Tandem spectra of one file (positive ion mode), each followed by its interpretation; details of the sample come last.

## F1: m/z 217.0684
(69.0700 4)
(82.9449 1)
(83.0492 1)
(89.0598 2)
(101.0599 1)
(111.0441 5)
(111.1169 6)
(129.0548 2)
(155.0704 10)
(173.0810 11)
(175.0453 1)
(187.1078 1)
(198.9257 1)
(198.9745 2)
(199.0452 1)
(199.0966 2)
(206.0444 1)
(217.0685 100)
Best ion formula, uncertain: C7H14NaO6+. This spectrum alone may not be enough to confirm it. Retention 6.0 min.

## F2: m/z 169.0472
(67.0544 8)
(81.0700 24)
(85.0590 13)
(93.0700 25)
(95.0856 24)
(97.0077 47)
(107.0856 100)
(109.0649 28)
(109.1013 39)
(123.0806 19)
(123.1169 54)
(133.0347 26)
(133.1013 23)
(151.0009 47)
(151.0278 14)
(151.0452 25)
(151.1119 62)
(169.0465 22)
Best ion formula, uncertain: C6H10NaO4+. Some main peaks are unassigned, so the spectrum may be mixed. Retention 6.0 min.

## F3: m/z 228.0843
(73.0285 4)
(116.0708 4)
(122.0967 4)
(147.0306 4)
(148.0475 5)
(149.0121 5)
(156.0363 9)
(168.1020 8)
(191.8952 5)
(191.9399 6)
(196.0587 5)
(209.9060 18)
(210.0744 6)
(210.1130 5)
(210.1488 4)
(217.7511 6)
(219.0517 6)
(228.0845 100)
Best ion formula, uncertain: C8H15NNaO5+. This spectrum alone may not be enough to confirm it. Retention 6.0 min.

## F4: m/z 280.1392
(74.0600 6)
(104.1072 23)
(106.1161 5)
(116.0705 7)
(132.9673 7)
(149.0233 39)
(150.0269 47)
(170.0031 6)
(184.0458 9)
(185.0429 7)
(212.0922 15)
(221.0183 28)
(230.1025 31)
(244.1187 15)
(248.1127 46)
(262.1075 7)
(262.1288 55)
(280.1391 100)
C11H22NO7+; most likely C11H21NO7 as [M+H]+. No structure assigned. Retention 6.0 min.
Fragment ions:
m/z 74.0600 C3H8NO+
m/z 104.1072 C5H14NO+ loss of C6H8O6
m/z 116.0705 C5H10NO2+ loss of C6H12O5
m/z 149.0233 C8H5O3+ loss of C3H17NO4
m/z 184.0458 C4H10NO7+ loss of C7H12
m/z 212.0922 C10H14NO4+ loss of CH8O3
m/z 230.1025 C10H16NO5+ loss of CH6O2
m/z 244.1187 C11H18NO5+ loss of 2 H2O
m/z 248.1127 C10H18NO6+ loss of CH4O
m/z 262.1288 C11H20NO6+ loss of H2O
m/z 280.1391 C11H22NO7+ (precursor)

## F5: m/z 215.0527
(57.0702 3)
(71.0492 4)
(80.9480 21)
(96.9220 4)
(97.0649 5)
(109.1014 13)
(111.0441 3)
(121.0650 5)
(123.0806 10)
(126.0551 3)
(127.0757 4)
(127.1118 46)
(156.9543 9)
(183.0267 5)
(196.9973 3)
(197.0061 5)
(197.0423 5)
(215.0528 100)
Best ion formula, uncertain: C7H12NaO6+. Retention 6.0 min.

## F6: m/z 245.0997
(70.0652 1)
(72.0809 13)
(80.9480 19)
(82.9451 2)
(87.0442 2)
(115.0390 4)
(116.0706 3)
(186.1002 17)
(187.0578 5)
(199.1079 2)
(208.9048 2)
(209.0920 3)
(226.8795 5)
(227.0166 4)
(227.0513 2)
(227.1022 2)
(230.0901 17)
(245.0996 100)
Small ions: 116.0706 C5H10NO2+, 87.0442 C4H7O2+, 72.0809 C4H10N+, 70.0652 C4H8N+. No formula scored well. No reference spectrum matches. Retention 6.0 min.

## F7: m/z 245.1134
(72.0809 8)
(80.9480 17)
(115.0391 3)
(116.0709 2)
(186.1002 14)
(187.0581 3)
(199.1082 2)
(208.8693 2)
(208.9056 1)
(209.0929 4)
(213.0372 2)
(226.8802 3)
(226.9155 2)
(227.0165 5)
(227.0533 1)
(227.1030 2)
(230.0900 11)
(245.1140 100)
Composition C10H17N2O5+; not identified further. Class: Carboxylic acids and derivatives. Retention 6.0 min.
Fragment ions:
m/z 72.0809 C4H10N+ loss of C6H7NO5
m/z 115.0391 C5H7O3+ loss of C5H10N2O2
m/z 116.0709 C5H10NO2+ loss of C5H7NO3
m/z 199.1082 C9H15N2O3+ loss of CH2O2
m/z 209.0929 C10H13N2O3+ loss of 2 H2O
m/z 227.1030 C10H15N2O4+ loss of H2O
m/z 230.0900 C9H14N2O5+•
m/z 245.1140 C10H17N2O5+ (precursor)

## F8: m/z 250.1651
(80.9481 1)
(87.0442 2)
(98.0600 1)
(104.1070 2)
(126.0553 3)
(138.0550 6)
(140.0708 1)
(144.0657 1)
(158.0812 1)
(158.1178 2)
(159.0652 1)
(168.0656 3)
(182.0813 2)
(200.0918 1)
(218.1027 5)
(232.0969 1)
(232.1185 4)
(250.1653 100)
Best ion formula, uncertain: C11H24NO5+. This spectrum alone may not be enough to confirm it. Retention 6.0 min.

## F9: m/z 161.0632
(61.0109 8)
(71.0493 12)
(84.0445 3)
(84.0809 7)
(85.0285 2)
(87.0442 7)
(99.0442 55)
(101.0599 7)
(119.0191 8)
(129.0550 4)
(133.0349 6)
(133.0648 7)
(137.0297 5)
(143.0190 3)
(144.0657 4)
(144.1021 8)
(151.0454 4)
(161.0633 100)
Small ions: 101.0599 C5H9O2+, 99.0442 C5H7O2+, 87.0442 C4H7O2+, 84.0809 C5H10N+, 71.0493 C4H7O+. No formula scored well. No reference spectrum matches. Retention 6.0 min.

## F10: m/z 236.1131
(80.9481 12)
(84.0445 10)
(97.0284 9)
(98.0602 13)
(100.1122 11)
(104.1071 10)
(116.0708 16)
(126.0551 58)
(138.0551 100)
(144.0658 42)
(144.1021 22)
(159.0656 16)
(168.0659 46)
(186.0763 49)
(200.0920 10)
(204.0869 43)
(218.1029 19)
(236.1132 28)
Tentatively Methyl 2-acetamido-2-deoxy-glucopyranoside, COC1OC(CO)C(O)C(O)C1NC(C)=O or a related isomer (C9H17NO6, [M+H]+). Class: Organooxygen compounds. Retention 6.0 min.
Fragment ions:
m/z 84.0445 C4H6NO+ loss of C5H12O5
m/z 97.0284 C5H5O2+ loss of C4H13NO4
m/z 98.0602 C5H8NO+ loss of C4H10O5
m/z 100.1122 C6H14N+ loss of C3H4O6
m/z 104.1071 C5H14NO+ loss of C4H4O5
m/z 116.0708 C5H10NO2+ loss of C4H8O4
m/z 126.0551 C6H8NO2+ loss of C3H10O4
m/z 138.0551 C7H8NO2+ loss of C2H10O4
m/z 144.0658 C6H10NO3+ loss of C3H8O3
m/z 144.1021 C7H14NO2+ loss of C2H4O4
m/z 159.0656 C7H11O4+ loss of C2H7NO2
m/z 168.0659 C8H10NO3+ loss of CH8O3
m/z 186.0763 C8H12NO4+ loss of CH6O2
m/z 200.0920 C9H14NO4+ loss of 2 H2O
m/z 204.0869 C8H14NO5+ loss of CH4O
m/z 218.1029 C9H16NO5+ loss of H2O
m/z 236.1132 C9H18NO6+ (precursor)
Ranked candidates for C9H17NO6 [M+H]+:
COC1C(O)C(CO)OC(O)C1NC(C)=O 13%
Methyl 2-acetamido-2-deoxy-glucopyranoside, COC1OC(CO)C(O)C(O)C1NC(C)=O 10%
other 77%

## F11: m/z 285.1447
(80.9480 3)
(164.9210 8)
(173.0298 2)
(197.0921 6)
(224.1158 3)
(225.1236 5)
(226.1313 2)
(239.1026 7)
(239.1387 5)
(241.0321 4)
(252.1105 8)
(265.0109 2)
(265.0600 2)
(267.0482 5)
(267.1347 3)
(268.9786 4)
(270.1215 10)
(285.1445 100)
Tentatively Palythene, CC=CNC1=C(OC)C(=NCC(=O)O)CC(O)(CO)C1 (C13H20N2O5, [M+H]+). Retention 6.0 min.
Fragment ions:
m/z 197.0921 C9H13N2O3+ loss of C4H8O2
m/z 224.1158 C11H16N2O3+•
m/z 225.1236 C11H17N2O3+ loss of C2H4O2
m/z 226.1313 C11H18N2O3+•
m/z 239.1026 C11H15N2O4+ loss of C2H6O
m/z 239.1387 C12H19N2O3+ loss of CH2O2
m/z 252.1105 C12H16N2O4+•
m/z 267.1347 C13H19N2O4+ loss of H2O
m/z 270.1215 C12H18N2O5+•
m/z 285.1445 C13H21N2O5+ (precursor)
Ranked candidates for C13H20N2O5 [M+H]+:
Palythene, CC=CNC1=C(OC)C(=NCC(=O)O)CC(O)(CO)C1 55%
other 45%

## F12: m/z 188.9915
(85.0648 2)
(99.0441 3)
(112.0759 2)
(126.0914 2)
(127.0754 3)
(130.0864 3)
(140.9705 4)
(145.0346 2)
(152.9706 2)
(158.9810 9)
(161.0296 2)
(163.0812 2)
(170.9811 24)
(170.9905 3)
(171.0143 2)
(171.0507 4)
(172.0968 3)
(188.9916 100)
Precursor loses H2O to 170.9811, CH2O to 158.9810. No formula scored well. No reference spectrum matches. Retention 6.0 min.

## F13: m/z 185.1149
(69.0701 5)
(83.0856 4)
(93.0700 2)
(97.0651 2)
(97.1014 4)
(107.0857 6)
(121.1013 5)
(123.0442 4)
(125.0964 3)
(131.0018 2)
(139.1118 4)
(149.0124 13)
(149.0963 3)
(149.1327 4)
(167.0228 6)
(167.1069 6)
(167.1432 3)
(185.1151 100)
Best ion formula, uncertain: C8H18NaO3+. A better scan would help confirm this. Retention 6.1 min.

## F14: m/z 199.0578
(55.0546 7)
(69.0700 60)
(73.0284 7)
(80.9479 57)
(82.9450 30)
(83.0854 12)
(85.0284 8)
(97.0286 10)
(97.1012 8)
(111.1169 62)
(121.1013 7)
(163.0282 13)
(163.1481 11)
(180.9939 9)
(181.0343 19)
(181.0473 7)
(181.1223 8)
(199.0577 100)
Best ion formula, uncertain: C7H12NaO5+. Retention 6.1 min.

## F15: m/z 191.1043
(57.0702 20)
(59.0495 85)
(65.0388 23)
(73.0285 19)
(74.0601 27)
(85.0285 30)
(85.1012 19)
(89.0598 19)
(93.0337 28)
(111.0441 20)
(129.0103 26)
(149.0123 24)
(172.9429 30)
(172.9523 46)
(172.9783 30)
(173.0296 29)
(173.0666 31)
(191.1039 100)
Best ion formula, uncertain: C10H16NaO2+. Retention 6.1 min.

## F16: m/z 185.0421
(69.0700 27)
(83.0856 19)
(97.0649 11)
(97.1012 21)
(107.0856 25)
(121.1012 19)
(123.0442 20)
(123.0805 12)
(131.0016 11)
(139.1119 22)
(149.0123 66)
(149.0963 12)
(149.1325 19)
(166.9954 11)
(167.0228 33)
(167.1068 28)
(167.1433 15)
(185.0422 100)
Composition C6H10NaO5+; not identified further. Retention 6.1 min.

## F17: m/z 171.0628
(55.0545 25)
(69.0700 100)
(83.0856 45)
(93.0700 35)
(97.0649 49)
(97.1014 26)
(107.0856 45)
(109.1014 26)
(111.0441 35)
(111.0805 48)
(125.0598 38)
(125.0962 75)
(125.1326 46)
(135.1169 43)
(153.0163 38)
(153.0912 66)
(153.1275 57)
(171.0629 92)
C6H12NaO4+; most likely C6H12O4 as [M+Na]+. No structure assigned. Retention 6.1 min.

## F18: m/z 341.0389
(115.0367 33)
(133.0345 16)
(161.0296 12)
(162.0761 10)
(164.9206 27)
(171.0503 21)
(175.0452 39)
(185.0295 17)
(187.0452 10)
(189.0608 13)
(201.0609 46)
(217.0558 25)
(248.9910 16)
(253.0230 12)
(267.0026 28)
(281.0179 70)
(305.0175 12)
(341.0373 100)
Precursor loses 2 H2O to 305.0175, C2H4O2 to 281.0179. Small ions: 162.0761 C6H12NO4+. No formula scored well. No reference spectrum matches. Retention 6.1 min.

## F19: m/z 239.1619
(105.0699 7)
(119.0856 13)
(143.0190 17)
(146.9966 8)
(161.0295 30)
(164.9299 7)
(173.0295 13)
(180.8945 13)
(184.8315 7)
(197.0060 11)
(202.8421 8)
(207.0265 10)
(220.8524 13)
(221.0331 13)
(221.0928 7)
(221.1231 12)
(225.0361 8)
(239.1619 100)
Best ion formula, uncertain: C12H24NaO3+. This ion alone may not settle the call. Retention 6.1 min.

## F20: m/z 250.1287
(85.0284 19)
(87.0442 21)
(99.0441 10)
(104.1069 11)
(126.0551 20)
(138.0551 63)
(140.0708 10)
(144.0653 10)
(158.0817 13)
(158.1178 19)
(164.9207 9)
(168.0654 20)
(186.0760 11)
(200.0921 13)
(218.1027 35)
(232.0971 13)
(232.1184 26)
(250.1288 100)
C10H20NO6+; most likely C10H19NO6 as [M+H]+. No structure assigned. Class: Organooxygen compounds. Retention 6.1 min.
Fragment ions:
m/z 85.0284 C4H5O2+ loss of C6H15NO4
m/z 87.0442 C4H7O2+ loss of C6H13NO4
m/z 99.0441 C5H7O2+ loss of C5H13NO4
m/z 104.1069 C5H14NO+ loss of C5H6O5
m/z 126.0551 C6H8NO2+ loss of C4H12O4
m/z 138.0551 C7H8NO2+ loss of C3H12O4
m/z 140.0708 C7H10NO2+ loss of C3H10O4
m/z 144.0653 C6H10NO3+ loss of C4H10O3
m/z 158.0817 C7H12NO3+ loss of C3H8O3
m/z 158.1178 C8H16NO2+ loss of C2H4O4
m/z 168.0654 C8H10NO3+ loss of C2H10O3
m/z 186.0760 C8H12NO4+ loss of C2H8O2
m/z 200.0921 C9H14NO4+ loss of CH6O2
m/z 218.1027 C9H16NO5+ loss of CH4O
m/z 232.1184 C10H18NO5+ loss of H2O
m/z 250.1288 C10H20NO6+ (precursor)

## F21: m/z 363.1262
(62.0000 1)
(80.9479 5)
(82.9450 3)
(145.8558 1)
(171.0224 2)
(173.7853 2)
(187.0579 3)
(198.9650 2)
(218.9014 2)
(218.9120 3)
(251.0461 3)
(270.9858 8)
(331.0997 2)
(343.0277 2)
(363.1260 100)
Best ion formula, uncertain: C13H24NaO10+. A better scan would help confirm this. Retention 6.1 min.

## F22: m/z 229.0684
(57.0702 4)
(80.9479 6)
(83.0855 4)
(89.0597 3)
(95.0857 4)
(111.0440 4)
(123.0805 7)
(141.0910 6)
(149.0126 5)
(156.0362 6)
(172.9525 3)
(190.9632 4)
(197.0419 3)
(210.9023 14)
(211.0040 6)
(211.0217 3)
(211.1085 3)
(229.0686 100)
Best ion formula, uncertain: C8H14NaO6+. A better scan would help confirm this. Retention 6.1 min.

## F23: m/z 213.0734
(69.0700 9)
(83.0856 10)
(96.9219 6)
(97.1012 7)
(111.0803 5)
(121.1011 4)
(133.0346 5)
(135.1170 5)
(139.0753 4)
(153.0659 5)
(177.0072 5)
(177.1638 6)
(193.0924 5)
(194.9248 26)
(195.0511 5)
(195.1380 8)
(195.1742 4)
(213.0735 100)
Best ion formula, uncertain: C8H14NaO5+. A better scan would help confirm this. Retention 6.1 min.

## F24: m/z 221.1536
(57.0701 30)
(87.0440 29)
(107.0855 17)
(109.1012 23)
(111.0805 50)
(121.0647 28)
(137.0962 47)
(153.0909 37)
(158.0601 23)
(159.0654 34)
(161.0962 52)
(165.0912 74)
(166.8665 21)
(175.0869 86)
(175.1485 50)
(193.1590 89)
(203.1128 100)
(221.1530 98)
Composition C14H21O2+; not identified further. Retention 6.1 min.
Fragment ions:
m/z 57.0701 C4H9+ loss of C10H12O2
m/z 87.0440 C4H7O2+ loss of C10H14
m/z 107.0855 C8H11+ loss of C6H10O2
m/z 109.1012 C8H13+ loss of C6H8O2
m/z 111.0805 C7H11O+ loss of C7H10O
m/z 121.0647 C8H9O+ loss of C6H12O
m/z 137.0962 C9H13O+ loss of C5H8O
m/z 153.0909 C9H13O2+ loss of C5H8
m/z 161.0962 C11H13O+ loss of C3H8O
m/z 165.0912 C10H13O2+ loss of C4H8
m/z 175.1485 C13H19+ loss of CH2O2
m/z 193.1590 C13H21O+ loss of CO
m/z 221.1530 C14H21O2+ (precursor)

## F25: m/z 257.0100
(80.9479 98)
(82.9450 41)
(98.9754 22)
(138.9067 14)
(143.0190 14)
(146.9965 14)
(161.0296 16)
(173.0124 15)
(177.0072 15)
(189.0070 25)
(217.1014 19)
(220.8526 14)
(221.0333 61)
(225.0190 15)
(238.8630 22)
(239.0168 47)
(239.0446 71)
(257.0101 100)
Precursor loses HCl to 221.0333. No formula scored well. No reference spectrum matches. Retention 6.1 min.

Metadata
Source given for the study: environmental samples
Study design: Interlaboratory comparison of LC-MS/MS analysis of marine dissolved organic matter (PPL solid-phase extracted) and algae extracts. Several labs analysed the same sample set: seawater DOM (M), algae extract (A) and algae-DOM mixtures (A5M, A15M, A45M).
Sample: extract: PPL solid-phase extraction; method: laboratory 24; material: algae extract 15% in marine DOM
Data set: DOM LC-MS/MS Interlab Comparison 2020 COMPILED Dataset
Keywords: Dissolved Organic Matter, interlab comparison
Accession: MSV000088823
